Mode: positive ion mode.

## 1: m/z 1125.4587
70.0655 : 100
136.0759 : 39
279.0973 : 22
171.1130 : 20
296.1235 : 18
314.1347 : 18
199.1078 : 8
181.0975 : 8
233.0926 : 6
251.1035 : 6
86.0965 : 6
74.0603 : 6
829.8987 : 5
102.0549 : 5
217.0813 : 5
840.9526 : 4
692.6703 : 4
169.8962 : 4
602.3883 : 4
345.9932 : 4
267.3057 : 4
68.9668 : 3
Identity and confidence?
Fragments with one fitting formula: 171.1130 C8H15N2O2+, 136.0759 C8H10NO+, 86.0965 C5H12N+, 74.0603 C3H8NO+, 70.0655 C4H8N+. Often a marker: 136.0759 (tyrosine immonium), 70.0655 (proline immonium); isomers are possible. Elutes at 2.7 min.

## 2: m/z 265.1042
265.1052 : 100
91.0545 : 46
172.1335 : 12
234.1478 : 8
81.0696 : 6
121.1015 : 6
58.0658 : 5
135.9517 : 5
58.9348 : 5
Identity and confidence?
Fragments with one fitting formula: 121.1015 C9H13+, 91.0545 C7H7+, 81.0696 C6H9+. Often a marker: 91.0545 (benzyl or tropylium); isomers are possible. Candidate ion formulas, none certain: C10H21N2O2S2+ (score 0.13, explains 70%). Elutes at 2.7 min.

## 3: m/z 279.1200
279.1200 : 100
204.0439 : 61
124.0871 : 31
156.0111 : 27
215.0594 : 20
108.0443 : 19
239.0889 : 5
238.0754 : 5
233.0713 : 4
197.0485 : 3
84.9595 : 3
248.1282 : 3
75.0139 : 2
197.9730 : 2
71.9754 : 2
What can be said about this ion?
Tentative composition C13H20NaO5+. This ion alone may not settle the call. Elutes at 2.8 min.

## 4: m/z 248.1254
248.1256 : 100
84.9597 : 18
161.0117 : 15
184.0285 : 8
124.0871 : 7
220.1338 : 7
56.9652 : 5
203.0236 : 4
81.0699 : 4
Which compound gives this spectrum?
Ion formula C12H19NNaO3+; adduct and structure open. This ion alone may not settle the call. Elutes at 3.2 min.

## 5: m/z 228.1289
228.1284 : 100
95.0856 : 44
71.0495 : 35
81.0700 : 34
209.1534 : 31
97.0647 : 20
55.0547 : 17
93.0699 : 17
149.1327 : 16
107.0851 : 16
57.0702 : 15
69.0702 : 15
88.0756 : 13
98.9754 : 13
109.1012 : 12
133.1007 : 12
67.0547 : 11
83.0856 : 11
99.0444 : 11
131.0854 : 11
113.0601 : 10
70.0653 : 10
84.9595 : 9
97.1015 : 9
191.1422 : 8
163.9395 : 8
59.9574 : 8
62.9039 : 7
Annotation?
Fragments with one fitting formula: 149.1327 C11H17+. Elutes at 4.2 min.

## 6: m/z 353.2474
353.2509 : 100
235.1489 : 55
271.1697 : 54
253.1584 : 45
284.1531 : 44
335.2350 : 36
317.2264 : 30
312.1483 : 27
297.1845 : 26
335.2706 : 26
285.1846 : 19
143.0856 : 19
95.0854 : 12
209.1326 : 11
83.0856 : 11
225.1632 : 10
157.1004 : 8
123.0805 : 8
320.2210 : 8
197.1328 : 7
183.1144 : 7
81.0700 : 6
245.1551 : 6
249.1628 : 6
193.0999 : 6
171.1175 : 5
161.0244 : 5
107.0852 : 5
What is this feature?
Mass differences fit 2 H2O to 317.2264, C4H8 to 297.1845, C5H8 to 285.1846. Fragments with one fitting formula: 143.0856 C11H11+, 123.0805 C8H11O+, 107.0852 C8H11+, 95.0854 C7H11+, 83.0856 C6H11+, 81.0700 C6H9+. Candidate ion formulas, none certain: C24H33O2+ (score 0.90, explains 58%). Elutes at 4.6 min.

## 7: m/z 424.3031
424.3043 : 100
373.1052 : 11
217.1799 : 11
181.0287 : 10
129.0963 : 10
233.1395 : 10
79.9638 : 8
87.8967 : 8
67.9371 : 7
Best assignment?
Ion formula C22H43NNaO5+; adduct and structure open. This ion alone may not settle the call. Elutes at 4.8 min.

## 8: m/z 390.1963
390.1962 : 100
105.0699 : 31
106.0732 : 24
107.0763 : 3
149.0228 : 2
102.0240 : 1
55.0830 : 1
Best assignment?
Fragments with one fitting formula: 149.0228 C8H5O3+, 105.0699 C8H9+. Elutes at 5.1 min.

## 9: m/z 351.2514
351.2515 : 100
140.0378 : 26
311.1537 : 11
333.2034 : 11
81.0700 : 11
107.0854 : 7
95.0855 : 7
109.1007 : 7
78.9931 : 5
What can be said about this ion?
Fragments with one fitting formula: 109.1007 C8H13+, 107.0854 C8H11+, 95.0855 C7H11+, 81.0700 C6H9+. Elutes at 5.9 min.

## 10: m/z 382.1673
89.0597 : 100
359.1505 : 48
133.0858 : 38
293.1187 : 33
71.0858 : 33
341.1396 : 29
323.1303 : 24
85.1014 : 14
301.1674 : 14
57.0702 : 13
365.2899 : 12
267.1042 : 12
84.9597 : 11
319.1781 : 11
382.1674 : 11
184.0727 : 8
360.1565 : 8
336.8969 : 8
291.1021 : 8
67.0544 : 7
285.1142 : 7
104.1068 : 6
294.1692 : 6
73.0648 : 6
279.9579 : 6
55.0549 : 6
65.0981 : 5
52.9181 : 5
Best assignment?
Fragments with one fitting formula: 133.0858 C6H13O3+, 104.1068 C5H14NO+, 89.0597 C4H9O2+, 85.1014 C6H13+, 73.0648 C4H9O+, 71.0858 C5H11+, 67.0544 C5H7+, 57.0702 C4H9+. Often a marker: 133.0858 (polyethylene glycol unit), 89.0597 (polyethylene glycol unit); isomers are possible. Elutes at 5.9 min.

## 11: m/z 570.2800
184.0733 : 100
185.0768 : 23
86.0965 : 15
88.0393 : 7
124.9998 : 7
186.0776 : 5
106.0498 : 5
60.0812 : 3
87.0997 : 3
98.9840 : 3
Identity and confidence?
Tentatively the lipid LPS 22:6 (C28H44NO9P, [M+H]+). A better scan would help confirm this. (p = 0.64). Elutes at 6.0 min.

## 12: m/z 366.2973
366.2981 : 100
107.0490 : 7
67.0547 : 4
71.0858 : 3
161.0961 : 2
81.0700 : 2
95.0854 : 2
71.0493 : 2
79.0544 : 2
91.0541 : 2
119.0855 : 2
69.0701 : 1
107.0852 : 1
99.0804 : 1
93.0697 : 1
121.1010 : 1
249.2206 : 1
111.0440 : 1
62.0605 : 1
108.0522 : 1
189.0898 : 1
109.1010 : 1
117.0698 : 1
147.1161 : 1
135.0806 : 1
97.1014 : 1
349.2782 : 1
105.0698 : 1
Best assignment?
Fragments with one fitting formula: 107.0490 C7H7O+, 95.0854 C7H11+, 91.0541 C7H7+, 81.0700 C6H9+, 79.0544 C6H7+, 71.0858 C5H11+, 71.0493 C4H7O+, 67.0547 C5H7+. Often a marker: 91.0541 (benzyl or tropylium); isomers are possible. Elutes at 6.0 min.

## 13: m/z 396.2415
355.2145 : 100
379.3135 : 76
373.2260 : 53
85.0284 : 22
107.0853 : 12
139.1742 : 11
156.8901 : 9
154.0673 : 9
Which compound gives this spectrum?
Fragments with one fitting formula: 107.0853 C8H11+, 85.0284 C4H5O2+. Elutes at 6.0 min.

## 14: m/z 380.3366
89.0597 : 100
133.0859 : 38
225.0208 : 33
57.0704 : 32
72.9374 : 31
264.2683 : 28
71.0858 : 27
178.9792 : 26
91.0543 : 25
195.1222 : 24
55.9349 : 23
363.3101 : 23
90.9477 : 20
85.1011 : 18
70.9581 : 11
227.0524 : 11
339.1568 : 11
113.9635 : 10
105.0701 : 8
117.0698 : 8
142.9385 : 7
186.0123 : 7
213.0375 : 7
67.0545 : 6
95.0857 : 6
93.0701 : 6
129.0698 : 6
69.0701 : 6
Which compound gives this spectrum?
Mass differences fit NH3 to 363.3101. Assigned ions: 264.2683 C18H34N+, 57.0704 C4H9+. Tentative composition C20H46NO5+. Class: Organooxygen compounds. (p = 0.82). Elutes at 6.6 min.

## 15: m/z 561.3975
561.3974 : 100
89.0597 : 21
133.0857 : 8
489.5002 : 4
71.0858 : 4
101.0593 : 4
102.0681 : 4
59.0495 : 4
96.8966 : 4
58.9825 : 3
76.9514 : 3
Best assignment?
Tentative composition C28H58NaO9+. (p = 0.66). Elutes at 6.7 min.
Chance of each structure for C28H58O9 [M+Na]+: Octaethylene glycol monododecyl ether, CCCCCCCCCCCCOCCOCCOCCOCCOCCOCCOCCOCCO (0.50); none of these (0.50)

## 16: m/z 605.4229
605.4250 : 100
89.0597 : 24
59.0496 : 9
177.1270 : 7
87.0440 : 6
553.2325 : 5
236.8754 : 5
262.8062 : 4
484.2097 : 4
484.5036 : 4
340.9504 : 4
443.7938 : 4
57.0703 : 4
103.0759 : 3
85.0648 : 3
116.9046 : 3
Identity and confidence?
Fragment formulas: 177.1270 C12H17O+, 89.0597 C4H9O2+, 87.0440 C4H7O2+, 59.0496 C3H7O+. [M+Na]+ of C30H62O10; a weak lead is Polidocanol, CCCCCCCCCCCCOCCOCCOCCOCCOCCOCCOCCOCCOCCO or something close to it. (p = 0.64). Elutes at 6.7 min.
Chance of each structure for C30H62O10 [M+Na]+: Polidocanol, CCCCCCCCCCCCOCCOCCOCCOCCOCCOCCOCCOCCOCCO (0.64); none of these (0.36)

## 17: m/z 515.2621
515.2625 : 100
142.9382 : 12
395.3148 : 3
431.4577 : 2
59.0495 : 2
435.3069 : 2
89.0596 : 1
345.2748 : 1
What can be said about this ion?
Mass differences fit SO3 to 435.3069. Fragments with one fitting formula: 89.0596 C4H9O2+, 59.0495 C3H7O+. Elutes at 7.4 min.

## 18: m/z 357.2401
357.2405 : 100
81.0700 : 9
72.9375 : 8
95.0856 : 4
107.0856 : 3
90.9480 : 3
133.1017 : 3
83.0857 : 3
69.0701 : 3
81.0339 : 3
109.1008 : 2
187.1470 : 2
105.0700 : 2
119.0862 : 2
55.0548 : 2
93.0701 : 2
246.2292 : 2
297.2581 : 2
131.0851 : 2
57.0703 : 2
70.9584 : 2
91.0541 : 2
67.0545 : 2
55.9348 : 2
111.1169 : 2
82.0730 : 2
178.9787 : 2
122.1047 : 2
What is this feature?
Assigned ions: 107.0856 C8H11+, 95.0856 C7H11+, 81.0700 C6H9+. Tentative composition C21H34NaO3+. (p = 0.54). Elutes at 7.5 min.

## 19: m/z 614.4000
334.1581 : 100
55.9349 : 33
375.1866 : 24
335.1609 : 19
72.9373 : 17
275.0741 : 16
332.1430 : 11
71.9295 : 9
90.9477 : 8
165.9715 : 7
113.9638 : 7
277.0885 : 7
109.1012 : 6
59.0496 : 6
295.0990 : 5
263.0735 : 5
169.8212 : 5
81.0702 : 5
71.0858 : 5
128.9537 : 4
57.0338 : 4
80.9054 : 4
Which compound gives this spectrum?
Fragments with one fitting formula: 109.1012 C8H13+, 59.0496 C3H7O+. Elutes at 7.9 min.

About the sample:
Species: Mus musculus
MS platform: Q Exactive
Preparation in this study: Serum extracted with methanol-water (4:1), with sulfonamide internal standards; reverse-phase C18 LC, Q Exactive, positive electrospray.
Sample: material: serum; extract: methanol-water (4:1); method: C18 reverse phase, positive mode, Q Exactive; strain: C57BL/6N; health: healthy; treatment: control (no sleep deprivation)
Dataset: ONR Primary - plasma
Accession: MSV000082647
